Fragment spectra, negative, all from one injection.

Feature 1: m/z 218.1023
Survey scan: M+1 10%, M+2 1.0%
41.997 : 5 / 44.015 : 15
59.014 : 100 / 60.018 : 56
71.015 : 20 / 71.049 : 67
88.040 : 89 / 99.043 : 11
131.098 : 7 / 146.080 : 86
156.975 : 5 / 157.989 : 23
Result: Composition C9H16NO5-; not identified further. A better scan would help confirm this. RT = 257 s CE 30.
Peak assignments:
88.040 = C3H6NO2-
71.049 = C4H7O-
71.015 = C3H3O2-
59.014 = C2H3O2-
44.015 = CH2NO-
41.997 = CNO-

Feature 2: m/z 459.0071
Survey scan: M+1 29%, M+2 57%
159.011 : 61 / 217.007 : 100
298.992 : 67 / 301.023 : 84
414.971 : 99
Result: Reads as inorganic or metal-containing ion. A better scan would help confirm this. RT = 251 s CE 30.

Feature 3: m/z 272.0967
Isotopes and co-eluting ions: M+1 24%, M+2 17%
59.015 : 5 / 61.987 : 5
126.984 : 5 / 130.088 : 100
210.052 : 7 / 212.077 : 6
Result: Low-mass fragments fit 59.015 C2H3O2-. Candidate ion formulas, none certain: C12H18NO4S- 0.26. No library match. RT = 256 s CE 30.

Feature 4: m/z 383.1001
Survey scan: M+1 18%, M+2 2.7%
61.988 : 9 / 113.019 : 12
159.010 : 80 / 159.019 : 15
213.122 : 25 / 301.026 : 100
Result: Candidate ion formulas, none certain: C15H19N4O6S- 0.09. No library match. RT = 257 s CE 30.

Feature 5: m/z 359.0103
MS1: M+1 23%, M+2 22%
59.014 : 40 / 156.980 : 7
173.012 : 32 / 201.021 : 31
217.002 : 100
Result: Candidate ion formulas, none certain: C10H15O10S2- 0.70. The first would be C10H16O10S2 as [M-H]-. If C10H15O10S2-: fragments: 201.021 C8H9O4S-, 156.980 C2H5O6S-, 59.014 C2H3O2-. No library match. RT = 253 s CE 30.

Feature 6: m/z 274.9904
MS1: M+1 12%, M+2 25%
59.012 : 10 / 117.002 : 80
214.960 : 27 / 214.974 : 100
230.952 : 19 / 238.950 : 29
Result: Reads as inorganic or metal-containing ion. RT = 255 s CE 30.

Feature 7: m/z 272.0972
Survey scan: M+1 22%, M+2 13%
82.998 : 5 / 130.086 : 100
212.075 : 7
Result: Candidate ion formulas, none certain: C8H18NO9- 0.43. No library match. RT = 257 s CE 30.

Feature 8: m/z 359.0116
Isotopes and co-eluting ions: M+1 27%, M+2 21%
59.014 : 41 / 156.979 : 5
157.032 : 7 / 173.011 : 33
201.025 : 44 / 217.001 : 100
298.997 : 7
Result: Low-mass fragments fit 59.014 C2H3O2-. Candidate ion formulas, none certain: C13H13O8P2- 0.24. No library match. RT = 254 s CE 30.

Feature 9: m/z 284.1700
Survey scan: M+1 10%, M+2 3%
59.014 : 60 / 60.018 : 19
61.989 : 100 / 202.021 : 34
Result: Tentative composition C14H23N2O4-. The selected precursor is its M+1 isotope peak. RT = 251 s CE 30.

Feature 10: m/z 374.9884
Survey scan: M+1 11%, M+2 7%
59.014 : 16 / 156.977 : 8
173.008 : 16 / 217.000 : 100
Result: Candidate ion formulas, none certain: C9H13O12P2- 0.66; C10H7N4O10S- 0.17. The first would be C9H14O12P2 as [M-H]-. If C9H13O12P2-: assigned ions: 217.000 C7H5O8-, 173.008 C6H5O6-, 59.014 C2H3O2-. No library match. RT = 251 s CE 30.

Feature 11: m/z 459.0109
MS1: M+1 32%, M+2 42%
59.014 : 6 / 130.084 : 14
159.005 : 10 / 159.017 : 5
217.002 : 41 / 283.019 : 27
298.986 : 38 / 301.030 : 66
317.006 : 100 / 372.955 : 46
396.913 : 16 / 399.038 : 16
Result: Reads as inorganic or metal-containing ion. A better scan would help confirm this. RT = 257 s CE 30.

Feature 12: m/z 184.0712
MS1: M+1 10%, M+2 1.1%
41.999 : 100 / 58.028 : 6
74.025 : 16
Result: Tentative composition C7H10N3O3-. Likely class: Carboxylic acids and derivatives. RT = 258 s CE 30.
Chance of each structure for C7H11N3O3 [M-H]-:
0.10 N#CCCC(N)C(=O)NCC(=O)O (in silico)
0.03 NC1=NC(C(=O)NCC(=O)O)CC1 (in silico)
0.87 other
Peak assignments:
74.025 = C2H4NO2-
58.028 = C2H4NO-
41.999 = CNO-

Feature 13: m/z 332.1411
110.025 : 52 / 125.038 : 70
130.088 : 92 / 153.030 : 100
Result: Tentative composition C17H19FN3O3-. RT = 253 s CE 30.
Chance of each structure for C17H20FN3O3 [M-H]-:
0.10 O=C1CCC(NC(=O)c2cccc(CN3CCCC3)c2F)C(=O)N1
0.90 other
Peak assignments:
153.030 = C6H5N2O3-
130.088 = C6H12NO2-

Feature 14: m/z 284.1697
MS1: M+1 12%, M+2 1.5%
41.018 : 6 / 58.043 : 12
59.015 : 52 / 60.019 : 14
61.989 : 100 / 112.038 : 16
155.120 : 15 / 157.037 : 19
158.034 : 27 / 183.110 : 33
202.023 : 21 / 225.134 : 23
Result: Tentative composition C14H23N2O4-. The selected precursor is its M+1 isotope peak. RT = 252 s CE 30.

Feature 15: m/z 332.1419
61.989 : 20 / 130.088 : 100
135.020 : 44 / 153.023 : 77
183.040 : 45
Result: Tentative composition C17H19FN3O3-. A better scan would help confirm this. RT = 254 s CE 30.
Peak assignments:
130.088 = C6H12NO2-

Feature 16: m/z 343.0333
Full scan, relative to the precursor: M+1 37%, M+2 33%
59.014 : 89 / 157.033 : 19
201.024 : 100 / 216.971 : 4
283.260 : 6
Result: Low-mass fragments fit 59.014 C2H3O2-. No confident formula. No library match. RT = 254 s CE 30.

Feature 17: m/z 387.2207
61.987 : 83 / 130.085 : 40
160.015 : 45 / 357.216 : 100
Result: Composition C17H31N4O6-; not identified further. A better scan would help confirm this. RT = 252 s CE 30.
Peak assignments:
357.216 = C16H29N4O5- (loss of CH2O)

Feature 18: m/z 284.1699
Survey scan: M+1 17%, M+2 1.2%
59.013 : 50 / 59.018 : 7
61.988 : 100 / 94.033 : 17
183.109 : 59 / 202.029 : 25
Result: Tentative composition C14H23N2O4-. The selected precursor is its M+1 isotope peak. RT = 252 s CE 30.

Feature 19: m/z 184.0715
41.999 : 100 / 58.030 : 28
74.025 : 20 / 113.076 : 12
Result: Tentative composition C7H10N3O3-. Likely class: Carboxylic acids and derivatives. RT = 253 s CE 30.
Chance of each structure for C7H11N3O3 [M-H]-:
0.10 N#CCCC(N)C(=O)NCC(=O)O (in silico)
0.03 NC1=NC(C(=O)NCC(=O)O)CC1 (in silico)
0.87 other
Peak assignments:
74.025 = C2H4NO2-
58.030 = C2H4NO-
41.999 = CNO-

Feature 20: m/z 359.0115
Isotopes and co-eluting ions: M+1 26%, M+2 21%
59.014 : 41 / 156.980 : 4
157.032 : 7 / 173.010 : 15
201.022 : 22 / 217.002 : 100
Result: Low-mass fragments fit 59.014 C2H3O2-. Candidate ion formulas, none certain: C10H15O10S2- 0.11. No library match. RT = 251 s CE 30.

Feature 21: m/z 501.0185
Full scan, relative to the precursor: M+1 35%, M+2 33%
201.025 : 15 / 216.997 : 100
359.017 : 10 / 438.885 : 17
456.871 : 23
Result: Candidate ion formulas, none certain: C22H14O12P- 0.33. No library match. RT = 251 s CE 30.

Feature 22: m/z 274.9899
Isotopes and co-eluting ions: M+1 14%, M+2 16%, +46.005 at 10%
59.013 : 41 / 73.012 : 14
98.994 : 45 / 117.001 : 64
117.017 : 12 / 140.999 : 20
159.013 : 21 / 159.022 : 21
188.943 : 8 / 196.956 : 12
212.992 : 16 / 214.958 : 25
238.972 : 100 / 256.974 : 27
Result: Reads as inorganic or metal-containing ion. A better scan would help confirm this. RT = 252 s CE 30.

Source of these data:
Instrument: ABI Sciex 6600 TripleTOF
Preparation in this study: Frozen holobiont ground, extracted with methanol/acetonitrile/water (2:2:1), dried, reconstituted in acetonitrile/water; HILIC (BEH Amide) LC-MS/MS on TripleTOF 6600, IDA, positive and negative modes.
Method: HILIC, negative mode
Run type: pooled QC
This injection: material: Holobiont; sample source: holobiont; chromatography: HILIC; ACQUITY UPLC BEH Amide (100 x 2.1mm,1.7um)
Study: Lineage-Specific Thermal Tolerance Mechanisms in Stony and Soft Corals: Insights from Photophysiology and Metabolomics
